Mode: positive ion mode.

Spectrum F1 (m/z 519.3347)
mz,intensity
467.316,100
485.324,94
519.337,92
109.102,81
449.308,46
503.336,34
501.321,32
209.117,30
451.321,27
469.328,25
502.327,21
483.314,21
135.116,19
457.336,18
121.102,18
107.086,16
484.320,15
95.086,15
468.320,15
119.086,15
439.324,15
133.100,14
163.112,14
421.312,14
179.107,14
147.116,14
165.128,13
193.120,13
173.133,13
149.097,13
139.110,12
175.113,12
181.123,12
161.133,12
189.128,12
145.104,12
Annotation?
Ion formula probably C30H47O7+. This scan alone may not settle the call. Estimated probability 0.81. Retention time: 5.2 min.
Peak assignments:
  m/z 95.086 C7H11+
  m/z 107.086 C8H11+
  m/z 109.102 C8H13+
  m/z 119.086 C9H11+
  m/z 149.097 C10H13O+
  m/z 163.112 C11H15O+
  m/z 165.128 C11H17O+
  m/z 173.133 C13H17+
  m/z 175.113 C12H15O+
  m/z 179.107 C11H15O2+
  m/z 181.123 C11H17O2+
  m/z 189.128 C13H17O+
  m/z 209.117 C12H17O3+
  m/z 421.312 C29H41O2+
  m/z 439.324 C29H43O3+
  m/z 457.336 C29H45O4+
  m/z 483.314 C30H43O5+
  m/z 484.320 C30H44O5+•
  m/z 501.321 C30H45O6+
  m/z 519.337 precursor
Ranked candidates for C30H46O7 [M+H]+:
  Cucurbitacin F, CC(C)(O)C=CC(=O)C(C)(O)C1C(O)CC2(C)C3CC=C4C(CC(O)C(O)C4(C)C)C3(C)C(=O)CC12C: 0.17
  CC(C)(C=CCC(C(=O)O)C1C(O)CC2(C)C3=CC(=O)C4C(C)(C)C(O)CCC4(C)C3CCC12C)OO: 0.05
  none of these: 0.78

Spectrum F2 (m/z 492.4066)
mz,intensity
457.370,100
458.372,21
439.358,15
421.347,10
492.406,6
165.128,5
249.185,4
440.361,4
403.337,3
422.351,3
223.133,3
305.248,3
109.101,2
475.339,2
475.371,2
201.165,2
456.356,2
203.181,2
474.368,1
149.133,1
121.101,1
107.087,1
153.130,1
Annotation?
C30H54NO4+; most likely C30H50O4 as [M+NH4]+. No structure assigned. Estimated probability 0.88. Retention time: 5.2 min.
Peak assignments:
  m/z 165.128 C11H17O+
  m/z 249.185 C16H25O2+
  m/z 421.347 C30H45O+
  m/z 439.358 C30H47O2+
  m/z 457.370 C30H49O3+
  m/z 492.406 precursor
Ranked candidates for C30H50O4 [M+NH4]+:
  eichlerianic acid, C=C(C)C1CCC2(C)C(CCC3C(C4(C)CCC(C(C)(C)O)O4)CCC32C)C1(C)CCC(=O)O: 0.05
  Bryodulcosigenin, CC(CCC(O)C(C)(C)O)C1CCC2(C)C3CC=C4C(CCC(O)C4(C)C)C3(C)C(=O)CC12C: 0.04
  Soyasapogenol A, CC1(C)CC2C3=CCC4C5(C)CCC(O)C(C)(CO)C5CCC4(C)C3(C)CCC2(C)C(O)C1O: 0.04
  none of these: 0.87

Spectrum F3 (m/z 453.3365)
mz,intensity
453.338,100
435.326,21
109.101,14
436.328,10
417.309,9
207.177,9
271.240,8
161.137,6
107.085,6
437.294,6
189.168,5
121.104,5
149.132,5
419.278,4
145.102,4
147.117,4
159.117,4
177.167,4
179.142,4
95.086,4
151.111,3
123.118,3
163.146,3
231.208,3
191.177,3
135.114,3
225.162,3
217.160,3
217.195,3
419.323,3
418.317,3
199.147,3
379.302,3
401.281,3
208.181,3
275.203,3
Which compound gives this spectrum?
Ion formula probably C30H45O3+. Retention time: 5.1 min.

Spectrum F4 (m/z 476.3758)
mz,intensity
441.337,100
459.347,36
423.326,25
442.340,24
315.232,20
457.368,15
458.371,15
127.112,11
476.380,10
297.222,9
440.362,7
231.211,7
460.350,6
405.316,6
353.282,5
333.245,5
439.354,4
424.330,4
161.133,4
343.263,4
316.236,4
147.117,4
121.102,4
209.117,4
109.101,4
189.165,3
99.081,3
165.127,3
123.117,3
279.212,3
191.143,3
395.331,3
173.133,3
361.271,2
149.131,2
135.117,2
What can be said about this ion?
C29H50NO4+; most likely C29H46O4 as [M+NH4]+. No structure assigned. Estimated probability 0.88. Retention time: 5.0 min.
Peak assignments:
  m/z 127.112 C8H15O+
  m/z 231.211 C17H27+
  m/z 315.232 C21H31O2+
  m/z 333.245 C21H33O3+
  m/z 343.263 C23H35O2+
  m/z 405.316 C29H41O+
  m/z 423.326 C29H43O2+
  m/z 441.337 C29H45O3+
  m/z 459.347 C29H47O4+
  m/z 476.380 precursor

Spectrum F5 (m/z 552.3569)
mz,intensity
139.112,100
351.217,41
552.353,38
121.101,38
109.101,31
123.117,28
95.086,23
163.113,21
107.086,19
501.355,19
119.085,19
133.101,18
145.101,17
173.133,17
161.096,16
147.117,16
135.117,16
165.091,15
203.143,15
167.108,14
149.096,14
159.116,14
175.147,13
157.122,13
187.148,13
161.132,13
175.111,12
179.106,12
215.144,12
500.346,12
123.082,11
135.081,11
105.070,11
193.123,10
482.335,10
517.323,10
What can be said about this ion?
C30H50NO8+; most likely C30H46O8 as [M+NH4]+. No structure assigned. Estimated probability 0.83. Retention time: 5.2 min.
Peak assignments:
  m/z 95.086 C7H11+
  m/z 105.070 C8H9+
  m/z 107.086 C8H11+
  m/z 109.101 C8H13+
  m/z 119.085 C9H11+
  m/z 123.082 C8H11O+
  m/z 135.081 C9H11O+
  m/z 139.112 C9H15O+
  m/z 145.101 C11H13+
  m/z 149.096 C10H13O+
  m/z 157.122 C9H17O2+
  m/z 161.096 C11H13O+
  m/z 163.113 C11H15O+
  m/z 165.091 C10H13O2+
  m/z 167.108 C10H15O2+
  m/z 173.133 C13H17+
  m/z 175.111 C12H15O+
  m/z 193.123 C12H17O2+
  m/z 203.143 C14H19O+
  m/z 215.144 C15H19O+
  m/z 351.217 C20H31O5+
  m/z 552.353 precursor

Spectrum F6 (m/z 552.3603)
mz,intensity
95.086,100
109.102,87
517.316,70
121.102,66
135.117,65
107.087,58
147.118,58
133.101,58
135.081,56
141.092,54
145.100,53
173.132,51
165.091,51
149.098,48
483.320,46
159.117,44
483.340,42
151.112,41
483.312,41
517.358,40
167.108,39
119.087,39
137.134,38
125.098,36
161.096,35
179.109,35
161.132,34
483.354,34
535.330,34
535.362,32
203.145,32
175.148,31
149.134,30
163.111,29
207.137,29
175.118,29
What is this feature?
Low-mass fragments fit 167.108 C10H15O2+, 141.092 C8H13O2+, 137.134 C10H17+, 119.087 C9H11+, 109.102 C8H13+, 107.087 C8H11+, 95.086 C7H11+. No confident formula. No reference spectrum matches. Retention time: 5.1 min.

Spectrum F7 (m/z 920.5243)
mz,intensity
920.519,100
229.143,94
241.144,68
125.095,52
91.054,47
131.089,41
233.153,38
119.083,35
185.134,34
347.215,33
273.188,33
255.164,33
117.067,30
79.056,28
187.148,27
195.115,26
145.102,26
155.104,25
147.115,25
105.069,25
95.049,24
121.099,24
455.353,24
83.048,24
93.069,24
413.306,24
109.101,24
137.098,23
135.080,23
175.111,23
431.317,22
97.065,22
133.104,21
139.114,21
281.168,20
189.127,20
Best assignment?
Low-mass fragments fit 145.102 C11H13+, 109.101 C8H13+. No confident formula. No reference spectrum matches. Retention time: 4.8 min.

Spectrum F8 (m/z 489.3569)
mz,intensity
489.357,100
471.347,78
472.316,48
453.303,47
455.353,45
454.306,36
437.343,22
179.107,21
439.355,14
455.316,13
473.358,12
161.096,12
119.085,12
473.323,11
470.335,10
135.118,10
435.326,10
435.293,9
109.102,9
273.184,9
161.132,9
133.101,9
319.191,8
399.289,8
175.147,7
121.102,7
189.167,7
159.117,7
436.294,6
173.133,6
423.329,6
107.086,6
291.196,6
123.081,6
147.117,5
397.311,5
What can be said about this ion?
Ion formula probably C30H49O5+. This scan alone may not settle the call. Retention time: 5.0 min.

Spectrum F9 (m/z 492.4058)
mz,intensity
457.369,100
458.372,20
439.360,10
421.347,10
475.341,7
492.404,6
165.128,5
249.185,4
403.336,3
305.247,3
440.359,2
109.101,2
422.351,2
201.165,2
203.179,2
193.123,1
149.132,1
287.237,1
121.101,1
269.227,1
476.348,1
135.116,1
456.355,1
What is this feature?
C30H54NO4+; most likely C30H50O4 as [M+NH4]+. No structure assigned. Estimated probability 0.88. Retention time: 4.9 min.
Peak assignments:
  m/z 165.128 C11H17O+
  m/z 249.185 C16H25O2+
  m/z 421.347 C30H45O+
  m/z 439.360 C30H47O2+
  m/z 457.369 C30H49O3+
  m/z 492.404 precursor
Ranked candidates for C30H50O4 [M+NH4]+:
  eichlerianic acid, C=C(C)C1CCC2(C)C(CCC3C(C4(C)CCC(C(C)(C)O)O4)CCC32C)C1(C)CCC(=O)O: 0.05
  Bryodulcosigenin, CC(CCC(O)C(C)(C)O)C1CCC2(C)C3CC=C4C(CCC(O)C4(C)C)C3(C)C(=O)CC12C: 0.04
  Soyasapogenol A, CC1(C)CC2C3=CCC4C5(C)CCC(O)C(C)(CO)C5CCC4(C)C3(C)CCC2(C)C(O)C1O: 0.04
  none of these: 0.87

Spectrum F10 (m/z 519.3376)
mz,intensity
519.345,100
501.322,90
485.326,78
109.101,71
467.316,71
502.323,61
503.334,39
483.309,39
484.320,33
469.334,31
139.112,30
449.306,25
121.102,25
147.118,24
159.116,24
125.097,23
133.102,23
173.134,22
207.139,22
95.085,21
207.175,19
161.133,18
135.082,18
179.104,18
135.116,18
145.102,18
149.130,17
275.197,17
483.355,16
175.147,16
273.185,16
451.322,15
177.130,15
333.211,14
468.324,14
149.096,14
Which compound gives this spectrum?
Low-mass fragments fit 173.134 C13H17+, 145.102 C11H13+, 125.097 C8H13O+, 95.085 C7H11+. No confident formula. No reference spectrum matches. Retention time: 4.8 min.

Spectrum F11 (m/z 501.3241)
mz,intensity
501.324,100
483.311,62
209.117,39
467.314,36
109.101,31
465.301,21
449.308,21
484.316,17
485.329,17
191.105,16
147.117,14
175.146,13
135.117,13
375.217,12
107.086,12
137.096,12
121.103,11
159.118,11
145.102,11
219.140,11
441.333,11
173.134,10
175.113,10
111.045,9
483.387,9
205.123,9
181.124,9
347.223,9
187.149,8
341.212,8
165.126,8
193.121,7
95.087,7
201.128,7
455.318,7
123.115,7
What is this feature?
Ion formula probably C30H45O6+. This scan alone may not settle the call. Estimated probability 0.74. Retention time: 5.0 min.
Peak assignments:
  m/z 107.086 C8H11+
  m/z 109.101 C8H13+
  m/z 111.045 C6H7O2+
  m/z 137.096 C9H13O+
  m/z 145.102 C11H13+
  m/z 173.134 C13H17+
  m/z 175.113 C12H15O+
  m/z 181.124 C11H17O2+
  m/z 187.149 C14H19+
  m/z 201.128 C14H17O+
  m/z 205.123 C13H17O2+
  m/z 209.117 C12H17O3+
  m/z 219.140 C14H19O2+
  m/z 341.212 C22H29O3+
  m/z 347.223 C21H31O4+
  m/z 375.217 C22H31O5+
  m/z 455.318 C29H43O4+
  m/z 465.301 C30H41O4+
  m/z 483.311 C30H43O5+
  m/z 501.324 precursor

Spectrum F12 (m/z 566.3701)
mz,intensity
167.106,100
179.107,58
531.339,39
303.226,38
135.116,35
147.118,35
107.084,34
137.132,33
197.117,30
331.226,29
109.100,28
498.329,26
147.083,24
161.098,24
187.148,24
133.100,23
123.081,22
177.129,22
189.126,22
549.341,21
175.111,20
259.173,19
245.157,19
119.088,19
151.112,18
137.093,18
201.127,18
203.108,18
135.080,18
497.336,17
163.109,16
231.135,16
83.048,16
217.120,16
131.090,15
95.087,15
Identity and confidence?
Low-mass fragments fit 95.087 C7H11+. No confident formula. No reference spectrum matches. Retention time: 5.0 min.

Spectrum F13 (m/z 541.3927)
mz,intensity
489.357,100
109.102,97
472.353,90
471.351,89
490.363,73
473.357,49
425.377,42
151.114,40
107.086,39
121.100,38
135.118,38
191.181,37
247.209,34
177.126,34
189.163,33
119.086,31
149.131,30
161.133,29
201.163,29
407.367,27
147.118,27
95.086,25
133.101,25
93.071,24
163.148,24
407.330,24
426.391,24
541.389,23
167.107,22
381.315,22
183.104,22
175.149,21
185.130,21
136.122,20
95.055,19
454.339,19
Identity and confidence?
Ion formula probably C30H54NO7+. The selected precursor is its M+1 isotope peak. Retention time: 5.2 min.

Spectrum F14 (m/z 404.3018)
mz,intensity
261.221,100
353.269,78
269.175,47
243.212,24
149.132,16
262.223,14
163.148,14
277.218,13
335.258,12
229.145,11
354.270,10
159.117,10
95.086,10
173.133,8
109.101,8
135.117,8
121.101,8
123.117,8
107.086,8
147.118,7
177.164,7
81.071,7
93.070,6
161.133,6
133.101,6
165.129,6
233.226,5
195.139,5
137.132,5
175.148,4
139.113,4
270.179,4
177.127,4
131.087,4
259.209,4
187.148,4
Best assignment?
C21H42NO6+; most likely C21H38O6 as [M+NH4]+. No structure assigned. Retention time: 5.2 min.

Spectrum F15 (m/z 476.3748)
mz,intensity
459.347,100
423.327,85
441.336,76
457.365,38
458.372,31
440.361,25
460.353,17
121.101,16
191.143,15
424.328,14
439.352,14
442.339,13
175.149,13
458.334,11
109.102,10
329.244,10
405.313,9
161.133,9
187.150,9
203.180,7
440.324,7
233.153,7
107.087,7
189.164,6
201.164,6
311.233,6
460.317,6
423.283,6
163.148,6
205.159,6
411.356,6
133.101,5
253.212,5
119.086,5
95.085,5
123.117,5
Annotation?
C29H50NO4+; most likely C29H46O4 as [M+NH4]+. No structure assigned. Estimated probability 0.88. Retention time: 4.8 min.
Peak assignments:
  m/z 95.085 C7H11+
  m/z 109.102 C8H13+
  m/z 119.086 C9H11+
  m/z 187.150 C14H19+
  m/z 189.164 C14H21+
  m/z 191.143 C13H19O+
  m/z 201.164 C15H21+
  m/z 203.180 C15H23+
  m/z 205.159 C14H21O+
  m/z 233.153 C15H21O2+
  m/z 423.327 C29H43O2+
  m/z 441.336 C29H45O3+
  m/z 459.347 C29H47O4+

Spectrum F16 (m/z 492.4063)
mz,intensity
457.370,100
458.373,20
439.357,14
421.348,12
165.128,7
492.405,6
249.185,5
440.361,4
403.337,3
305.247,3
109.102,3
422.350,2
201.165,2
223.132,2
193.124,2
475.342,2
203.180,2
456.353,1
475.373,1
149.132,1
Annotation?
C30H54NO4+; most likely C30H50O4 as [M+NH4]+. No structure assigned. Estimated probability 0.88. Retention time: 5.1 min.
Peak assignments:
  m/z 165.128 C11H17O+
  m/z 249.185 C16H25O2+
  m/z 421.348 C30H45O+
  m/z 439.357 C30H47O2+
  m/z 457.370 C30H49O3+
  m/z 492.405 precursor
Ranked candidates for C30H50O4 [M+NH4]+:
  eichlerianic acid, C=C(C)C1CCC2(C)C(CCC3C(C4(C)CCC(C(C)(C)O)O4)CCC32C)C1(C)CCC(=O)O: 0.05
  Bryodulcosigenin, CC(CCC(O)C(C)(C)O)C1CCC2(C)C3CC=C4C(CCC(O)C4(C)C)C3(C)C(=O)CC12C: 0.04
  Soyasapogenol A, CC1(C)CC2C3=CCC4C5(C)CCC(O)C(C)(CO)C5CCC4(C)C3(C)CCC2(C)C(O)C1O: 0.04
  none of these: 0.87

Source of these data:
Source given for the study: eudicotyledons
Mass spectrometer: Maxis II q-TOF
Preparation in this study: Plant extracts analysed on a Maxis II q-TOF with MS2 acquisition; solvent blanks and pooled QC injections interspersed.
Dataset: Various plant parts
Accession: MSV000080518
